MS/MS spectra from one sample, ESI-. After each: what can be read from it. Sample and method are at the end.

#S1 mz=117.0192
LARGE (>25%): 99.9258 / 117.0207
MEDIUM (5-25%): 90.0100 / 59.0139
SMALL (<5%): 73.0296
The ion is C4H5O4-. The spectrum may be mixed. Observed at 159 s. Collision energy 50.

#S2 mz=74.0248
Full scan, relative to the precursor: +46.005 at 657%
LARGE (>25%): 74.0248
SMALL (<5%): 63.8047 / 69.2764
The ion is C2H4NO2-. Possibly formed in the source. Observed at 159 s. Collision energy 20.

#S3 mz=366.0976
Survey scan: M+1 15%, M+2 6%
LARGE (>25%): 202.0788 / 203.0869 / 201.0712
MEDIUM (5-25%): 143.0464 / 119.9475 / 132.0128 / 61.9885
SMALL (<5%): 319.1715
Formula candidates: C13H13FN7O5-, score 0.34; C20H16NO6-, score 0.23. By mass alone: 143.0464 C5H7N2O3-. Observed at 159 s. Collision energy 40.

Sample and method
MS platform: Thermo Orbitrap Exploris 120
Run type: pooled QC
Run details: material: Tumor cells; chromatography: HILIC; Atlantis Premier BEH Z-HILIC Column (2.1 × 100 mm, 1.7 μm)
Project: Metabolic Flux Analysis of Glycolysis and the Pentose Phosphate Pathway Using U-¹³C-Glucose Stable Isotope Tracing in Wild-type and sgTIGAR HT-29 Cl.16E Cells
